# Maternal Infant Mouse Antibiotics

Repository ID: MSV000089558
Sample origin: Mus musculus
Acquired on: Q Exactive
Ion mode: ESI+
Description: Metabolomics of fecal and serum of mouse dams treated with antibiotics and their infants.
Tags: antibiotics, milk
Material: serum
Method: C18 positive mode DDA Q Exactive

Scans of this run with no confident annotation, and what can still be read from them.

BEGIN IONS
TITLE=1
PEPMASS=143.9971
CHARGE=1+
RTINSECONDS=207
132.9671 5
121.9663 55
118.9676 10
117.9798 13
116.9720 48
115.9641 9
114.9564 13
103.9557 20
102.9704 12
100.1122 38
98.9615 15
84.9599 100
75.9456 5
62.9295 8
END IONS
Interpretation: Reads as inorganic or metal-containing ion.

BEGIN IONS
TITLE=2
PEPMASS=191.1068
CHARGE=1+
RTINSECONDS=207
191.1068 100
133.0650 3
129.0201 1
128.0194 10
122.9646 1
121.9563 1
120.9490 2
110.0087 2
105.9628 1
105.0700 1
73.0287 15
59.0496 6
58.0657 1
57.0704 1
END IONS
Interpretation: Best ion formula, uncertain: C12H15O2+.
Peaks:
  57.0704 C4H9+
  59.0496 C3H7O+
  73.0287 C3H5O2+
  105.0700 C8H9+ (loss of C4H6O2)
  133.0650 C9H9O+ (loss of C3H6O)
  191.1068 precursor

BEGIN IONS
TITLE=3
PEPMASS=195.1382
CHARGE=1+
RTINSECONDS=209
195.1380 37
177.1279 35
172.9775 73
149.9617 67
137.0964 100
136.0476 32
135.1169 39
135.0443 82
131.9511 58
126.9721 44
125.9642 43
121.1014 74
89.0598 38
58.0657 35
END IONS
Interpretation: Ion formula C12H19O2+; adduct and structure open. A better scan would help confirm this.

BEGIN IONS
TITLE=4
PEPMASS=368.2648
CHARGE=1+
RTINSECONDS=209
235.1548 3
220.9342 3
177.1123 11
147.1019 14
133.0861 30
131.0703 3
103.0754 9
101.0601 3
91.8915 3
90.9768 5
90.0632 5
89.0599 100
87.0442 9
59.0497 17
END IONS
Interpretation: Likely formula C17H34O7 ([M+NH4]+, ion C17H38NO7+).
Peaks:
  59.0497 C3H7O+
  87.0442 C4H7O2+
  89.0599 C4H9O2+
  103.0754 C5H11O2+
  133.0861 C6H13O3+
  147.1019 C7H15O3+
  177.1123 C8H17O4+

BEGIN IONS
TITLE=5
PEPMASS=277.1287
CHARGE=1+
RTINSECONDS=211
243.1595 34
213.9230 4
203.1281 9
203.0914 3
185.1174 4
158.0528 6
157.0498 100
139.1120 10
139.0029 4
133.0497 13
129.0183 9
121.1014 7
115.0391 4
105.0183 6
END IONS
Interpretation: [M+H]+ of C12H20O7; best candidate, uncertain: Triethyl citrate, CCOC(=O)CC(O)(CC(=O)OCC)C(=O)OCC.
Peaks:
  105.0183 C3H5O4+
  121.1014 C9H13+
  129.0183 C5H5O4+
  133.0497 C5H9O4+
  139.1120 C9H15O+
  157.0498 C7H9O4+
  185.1174 C10H17O3+ (loss of C2H4O4)
  203.1281 C10H19O4+ (loss of C2H2O3)
Ranked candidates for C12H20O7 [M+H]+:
  59% Triethyl citrate, CCOC(=O)CC(O)(CC(=O)OCC)C(=O)OCC
  5% CCOC(=O)C1OC(C)(OCC)OC1C(=O)OCC
  36% none of these

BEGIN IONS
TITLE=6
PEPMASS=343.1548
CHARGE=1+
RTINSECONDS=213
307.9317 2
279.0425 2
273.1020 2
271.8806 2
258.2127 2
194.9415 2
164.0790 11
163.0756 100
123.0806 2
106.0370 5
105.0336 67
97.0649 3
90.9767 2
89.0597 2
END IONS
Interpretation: [M+H]+ of C20H22O5; best candidate, uncertain: Di(propylene glycol) dibenzoate, CC(COCC(C)OC(=O)c1ccccc1)OC(=O)c1ccccc1.
Peaks:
  105.0336 C7H5O+
  163.0756 C10H11O2+
Ranked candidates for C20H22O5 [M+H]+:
  60% Di(propylene glycol) dibenzoate, CC(COCC(C)OC(=O)c1ccccc1)OC(=O)c1ccccc1
  11% 2-(2-benzoyloxypropoxy)propyl benzoate, CC(COC(=O)c1ccccc1)OCC(C)OC(=O)c1ccccc1
  10% 3-(3-benzoyloxypropoxy)propyl benzoate, O=C(OCCCOCCCOC(=O)c1ccccc1)c1ccccc1
  9% 2-(1-benzoyloxypropan-2-yloxy)propyl benzoate, CC(COC(=O)c1ccccc1)OC(C)COC(=O)c1ccccc1
  10% none of these

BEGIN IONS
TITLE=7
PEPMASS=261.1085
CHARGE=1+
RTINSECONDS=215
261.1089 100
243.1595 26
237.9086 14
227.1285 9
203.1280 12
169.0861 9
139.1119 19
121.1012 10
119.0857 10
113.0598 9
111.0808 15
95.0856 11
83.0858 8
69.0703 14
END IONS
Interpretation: By mass alone: 139.1119 C9H15O+, 121.1012 C9H13+, 119.0857 C9H11+, 113.0598 C6H9O2+, 111.0808 C7H11O+, 95.0856 C7H11+, 83.0858 C6H11+, 69.0703 C5H9+. Formula: undetermined. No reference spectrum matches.

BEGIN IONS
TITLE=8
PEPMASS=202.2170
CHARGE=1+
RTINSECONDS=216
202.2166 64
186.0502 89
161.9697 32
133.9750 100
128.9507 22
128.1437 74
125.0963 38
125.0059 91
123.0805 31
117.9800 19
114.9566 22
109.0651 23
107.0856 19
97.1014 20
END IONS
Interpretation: Likely formula C12H27NO ([M+H]+, ion C12H28NO+). Much of the strong signal is not assigned to this ion.

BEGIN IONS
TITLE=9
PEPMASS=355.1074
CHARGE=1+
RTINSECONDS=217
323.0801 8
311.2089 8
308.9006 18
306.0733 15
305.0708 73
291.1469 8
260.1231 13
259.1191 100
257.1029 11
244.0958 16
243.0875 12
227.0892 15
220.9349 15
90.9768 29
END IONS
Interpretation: Likely formula C14H18N4O5S ([M+H]+, ion C14H19N4O5S+). A better scan would help confirm this.
Peaks:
  243.0875 C12H11N4O2+
  244.0958 C12H12N4O2+•
  257.1029 C13H13N4O2+ (loss of CH6O3S)
  259.1191 C13H15N4O2+ (loss of CH4O3S)
  305.0708 C13H13N4O3S+ (loss of CH6O2)

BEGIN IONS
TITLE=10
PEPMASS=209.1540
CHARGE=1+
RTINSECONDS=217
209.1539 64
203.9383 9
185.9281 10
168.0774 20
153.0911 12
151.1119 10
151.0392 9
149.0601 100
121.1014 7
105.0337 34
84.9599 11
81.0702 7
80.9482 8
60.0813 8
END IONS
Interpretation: Ion formula C13H21O2+; adduct and structure open. A better scan would help confirm this.

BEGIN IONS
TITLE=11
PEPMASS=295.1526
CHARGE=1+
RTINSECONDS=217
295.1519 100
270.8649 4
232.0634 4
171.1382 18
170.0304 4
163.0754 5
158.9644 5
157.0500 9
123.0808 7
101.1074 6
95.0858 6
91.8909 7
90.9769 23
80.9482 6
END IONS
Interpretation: By mass alone: 171.1382 C10H19O2+, 157.0500 C7H9O4+, 123.0808 C8H11O+, 101.1074 C5H13N2+, 95.0858 C7H11+. Formula: undetermined. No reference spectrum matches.

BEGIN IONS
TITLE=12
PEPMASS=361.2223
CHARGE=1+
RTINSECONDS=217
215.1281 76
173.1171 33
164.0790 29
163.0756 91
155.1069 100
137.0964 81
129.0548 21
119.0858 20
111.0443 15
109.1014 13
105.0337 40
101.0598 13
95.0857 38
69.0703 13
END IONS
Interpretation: Best ion formula, uncertain: C18H33O7+.
Peaks:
  69.0703 C5H9+
  95.0857 C7H11+
  101.0598 C5H9O2+
  105.0337 C7H5O+
  109.1014 C8H13+
  111.0443 C6H7O2+
  119.0858 C9H11+
  129.0548 C6H9O3+
  137.0964 C9H13O+
  155.1069 C9H15O2+
  163.0756 C10H11O2+
  173.1171 C9H17O3+
  215.1281 C11H19O4+

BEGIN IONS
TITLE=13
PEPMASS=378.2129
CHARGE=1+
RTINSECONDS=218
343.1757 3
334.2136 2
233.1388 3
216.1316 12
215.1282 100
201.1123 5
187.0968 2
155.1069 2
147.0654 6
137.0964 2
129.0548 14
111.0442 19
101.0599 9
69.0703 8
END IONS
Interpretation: Likely formula C17H28O8 ([M+NH4]+, ion C17H32NO8+). Class: Carboxylic acids and derivatives.
Peaks:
  69.0703 C5H9+
  101.0599 C5H9O2+
  111.0442 C6H7O2+
  129.0548 C6H9O3+
  147.0654 C6H11O4+
  201.1123 C10H17O4+
  215.1282 C11H19O4+
Ranked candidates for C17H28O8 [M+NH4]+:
  30% CC(C)(COC(=O)CCCCC(=O)O)COC(=O)CCCCC(=O)O
  10% 6-[5-(5-carboxypentanoyloxy)pentoxy]-6-oxohexanoic acid, O=C(O)CCCCC(=O)OCCCCCOC(=O)CCCCC(=O)O
  7% 6-[3-(5-carboxypentanoyloxy)pentoxy]-6-oxohexanoic acid, CCC(CCOC(=O)CCCCC(=O)O)OC(=O)CCCCC(=O)O
  4% 6-[4-(5-carboxypentanoyloxy)pentoxy]-6-oxohexanoic acid, CC(CCCOC(=O)CCCCC(=O)O)OC(=O)CCCCC(=O)O
  49% none of these

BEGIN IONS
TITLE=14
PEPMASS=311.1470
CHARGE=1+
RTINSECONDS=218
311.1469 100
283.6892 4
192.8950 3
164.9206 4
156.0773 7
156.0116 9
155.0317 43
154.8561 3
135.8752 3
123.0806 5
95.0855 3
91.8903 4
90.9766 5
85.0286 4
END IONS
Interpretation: Best ion formula, uncertain: C14H24NaO6+.
Peaks:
  85.0286 C4H5O2+
  95.0855 C7H11+
  123.0806 C8H11O+
  155.0317 C5H8NaO4+
  311.1469 precursor

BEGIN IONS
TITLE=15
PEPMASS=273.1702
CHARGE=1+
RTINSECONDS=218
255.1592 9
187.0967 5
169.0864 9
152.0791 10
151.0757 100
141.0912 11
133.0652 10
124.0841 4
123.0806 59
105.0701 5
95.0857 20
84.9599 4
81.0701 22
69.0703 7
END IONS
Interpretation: Ion formula C14H25O5+; adduct and structure open.
Peaks:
  69.0703 C5H9+
  81.0701 C6H9+
  95.0857 C7H11+
  105.0701 C8H9+
  123.0806 C8H11O+
  133.0652 C9H9O+
  141.0912 C8H13O2+
  169.0864 C9H13O3+
  187.0967 C9H15O4+ (loss of C5H10O)
  255.1592 C14H23O4+ (loss of H2O)

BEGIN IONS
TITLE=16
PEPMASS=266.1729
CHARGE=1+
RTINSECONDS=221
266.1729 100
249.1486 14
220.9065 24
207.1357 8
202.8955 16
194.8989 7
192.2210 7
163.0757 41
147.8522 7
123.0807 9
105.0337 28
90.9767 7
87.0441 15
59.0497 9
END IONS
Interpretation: By mass alone: 87.0441 C4H7O2+, 59.0497 C3H7O+. Formula: undetermined. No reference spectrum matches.

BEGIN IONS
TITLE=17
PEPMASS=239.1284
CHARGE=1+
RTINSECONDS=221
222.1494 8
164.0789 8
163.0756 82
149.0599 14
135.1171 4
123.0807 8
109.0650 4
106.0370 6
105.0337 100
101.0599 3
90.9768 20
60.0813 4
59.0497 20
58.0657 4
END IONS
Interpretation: Best ion formula, uncertain: C13H19O4+. Possibly formed in the source.
Peaks:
  59.0497 C3H7O+
  105.0337 C7H5O+
  123.0807 C8H11O+
  149.0599 C9H9O2+ (loss of C4H10O2)
  163.0756 C10H11O2+ (loss of C3H8O2)

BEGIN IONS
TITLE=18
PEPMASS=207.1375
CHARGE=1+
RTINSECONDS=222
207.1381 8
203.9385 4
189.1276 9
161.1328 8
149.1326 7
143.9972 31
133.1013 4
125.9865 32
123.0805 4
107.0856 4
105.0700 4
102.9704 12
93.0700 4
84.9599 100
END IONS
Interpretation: Best ion formula, uncertain: C13H19O2+. The call may need more than this one scan. Much of the strong signal is not assigned to this ion.

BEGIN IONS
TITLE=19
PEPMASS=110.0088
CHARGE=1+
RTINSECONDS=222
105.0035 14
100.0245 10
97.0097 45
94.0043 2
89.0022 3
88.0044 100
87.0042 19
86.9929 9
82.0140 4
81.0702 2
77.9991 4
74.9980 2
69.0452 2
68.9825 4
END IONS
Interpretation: Reads as magnesium adduct ion (MgC3H4NO2+). A better scan would help confirm this.

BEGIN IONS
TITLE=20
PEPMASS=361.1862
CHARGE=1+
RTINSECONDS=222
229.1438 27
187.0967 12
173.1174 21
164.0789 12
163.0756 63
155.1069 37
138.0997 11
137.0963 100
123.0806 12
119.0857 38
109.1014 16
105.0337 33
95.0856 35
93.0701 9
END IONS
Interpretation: Best ion formula, uncertain: C17H29O8+.
Peaks:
  93.0701 C7H9+
  95.0856 C7H11+
  105.0337 C7H5O+
  109.1014 C8H13+
  119.0857 C9H11+
  123.0806 C8H11O+
  137.0963 C9H13O+
  155.1069 C9H15O2+
  163.0756 C10H11O2+
  173.1174 C9H17O3+
  187.0967 C9H15O4+
  229.1438 C12H21O4+

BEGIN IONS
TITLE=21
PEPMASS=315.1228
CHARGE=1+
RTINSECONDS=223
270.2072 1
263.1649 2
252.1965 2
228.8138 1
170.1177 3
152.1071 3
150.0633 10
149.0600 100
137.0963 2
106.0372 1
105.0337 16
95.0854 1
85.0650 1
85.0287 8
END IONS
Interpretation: [M+H]+ of C18H18O5, probably Diethylene glycol dibenzoate, O=C(OCCOCCOC(=O)c1ccccc1)c1ccccc1.
Peaks:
  85.0287 C4H5O2+
  105.0337 C7H5O+ benzoyl
  149.0600 C9H9O2+ (*CCOC(=O)c1ccccc1)
Ranked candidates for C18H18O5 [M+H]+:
  83% Diethylene glycol dibenzoate, O=C(OCCOCCOC(=O)c1ccccc1)c1ccccc1
  17% none of these

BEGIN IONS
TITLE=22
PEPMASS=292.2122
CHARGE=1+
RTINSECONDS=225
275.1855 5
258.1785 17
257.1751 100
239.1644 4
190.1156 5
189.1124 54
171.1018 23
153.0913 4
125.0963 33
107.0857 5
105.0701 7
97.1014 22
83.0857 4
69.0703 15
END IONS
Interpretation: [M+NH4]+ of C14H26O5; best candidate, uncertain: neopentyl glycol azelate, CC(C)(CO)COC(=O)CCCCCCCC(=O)O.
Peaks:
  69.0703 C5H9+
  83.0857 C6H11+
  97.1014 C7H13+
  105.0701 C8H9+
  107.0857 C8H11+
  125.0963 C8H13O+
  189.1124 C9H17O4+
  239.1644 C14H23O3+ (loss of 2 H2O + NH3)
  257.1751 C14H25O4+ (loss of H2O + NH3)
  275.1855 C14H27O5+ (loss of NH3)
Ranked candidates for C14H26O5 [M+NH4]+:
  54% neopentyl glycol azelate, CC(C)(CO)COC(=O)CCCCCCCC(=O)O
  4% 9-(5-hydroxypentoxy)-9-oxononanoic acid, O=C(O)CCCCCCCC(=O)OCCCCCO
  42% none of these

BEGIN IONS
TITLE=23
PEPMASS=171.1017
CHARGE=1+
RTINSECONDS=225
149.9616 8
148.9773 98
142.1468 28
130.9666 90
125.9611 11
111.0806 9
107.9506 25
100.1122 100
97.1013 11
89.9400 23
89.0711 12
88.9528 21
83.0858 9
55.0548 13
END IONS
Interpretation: Likely formula C9H14O3 ([M+H]+, ion C9H15O3+). Much of the strong signal is not assigned to this ion.

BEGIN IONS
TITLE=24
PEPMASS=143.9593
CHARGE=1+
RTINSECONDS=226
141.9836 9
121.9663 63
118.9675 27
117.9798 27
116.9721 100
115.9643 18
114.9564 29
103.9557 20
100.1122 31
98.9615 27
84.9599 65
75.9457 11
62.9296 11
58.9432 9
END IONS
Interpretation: Reads as inorganic or metal-containing ion.

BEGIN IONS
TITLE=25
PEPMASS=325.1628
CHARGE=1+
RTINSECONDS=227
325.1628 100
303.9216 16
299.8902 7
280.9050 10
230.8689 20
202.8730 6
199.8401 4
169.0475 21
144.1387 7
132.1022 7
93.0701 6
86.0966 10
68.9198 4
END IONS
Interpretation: By mass alone: 144.1387 C8H18NO+, 132.1022 C6H14NO2+, 93.0701 C7H9+, 86.0966 C5H12N+. Formula: undetermined. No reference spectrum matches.

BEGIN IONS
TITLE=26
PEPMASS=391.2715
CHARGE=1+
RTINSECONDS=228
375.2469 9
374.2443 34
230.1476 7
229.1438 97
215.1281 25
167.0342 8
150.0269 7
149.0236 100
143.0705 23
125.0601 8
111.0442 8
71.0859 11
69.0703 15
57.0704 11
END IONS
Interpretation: Mass differences fit NH3 to 374.2443. By mass alone: 143.0705 C7H11O3+, 125.0601 C7H9O2+, 111.0442 C6H7O2+, 71.0859 C5H11+, 69.0703 C5H9+, 57.0704 C4H9+. Formula: undetermined. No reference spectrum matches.

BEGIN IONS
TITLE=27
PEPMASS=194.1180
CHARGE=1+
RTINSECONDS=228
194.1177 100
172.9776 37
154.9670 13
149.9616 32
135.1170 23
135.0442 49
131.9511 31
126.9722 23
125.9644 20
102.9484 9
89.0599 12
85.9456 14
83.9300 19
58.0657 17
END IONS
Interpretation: Best ion formula, uncertain: C11H16NO2+. A better scan would help confirm this.

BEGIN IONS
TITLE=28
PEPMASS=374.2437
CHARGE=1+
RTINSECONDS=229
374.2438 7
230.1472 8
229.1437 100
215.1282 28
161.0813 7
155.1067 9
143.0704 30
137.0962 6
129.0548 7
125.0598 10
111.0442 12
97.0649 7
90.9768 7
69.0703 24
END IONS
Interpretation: By mass alone: 161.0813 C7H13O4+, 155.1067 C9H15O2+, 143.0704 C7H11O3+, 137.0962 C9H13O+, 129.0548 C6H9O3+, 125.0598 C7H9O2+, 111.0442 C6H7O2+, 97.0649 C6H9O+, 69.0703 C5H9+. Formula candidates: C17H38NNaO4P+, score 0.11. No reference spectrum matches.

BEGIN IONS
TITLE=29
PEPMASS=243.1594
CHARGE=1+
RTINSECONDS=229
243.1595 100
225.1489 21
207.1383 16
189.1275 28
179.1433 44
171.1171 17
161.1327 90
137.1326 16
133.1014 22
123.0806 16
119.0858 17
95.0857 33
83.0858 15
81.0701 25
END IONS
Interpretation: Tentatively the lipid FA 13:2;O2 (C13H22O4, [M+H]+).
Peaks:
  81.0701 C6H9+
  83.0858 C6H11+
  95.0857 C7H11+
  119.0858 C9H11+
  123.0806 C8H11O+
  133.1014 C10H13+
  137.1326 C10H17+
  161.1327 C12H17+ (loss of CH6O4)
  171.1171 C13H15+ (loss of H8O4)
  179.1433 C12H19O+ (loss of CH2O2 + H2O)
  189.1275 C13H17O+ (loss of 3 H2O)
  207.1383 C13H19O2+ (loss of 2 H2O)
  225.1489 C13H21O3+ (loss of H2O)
  243.1595 precursor
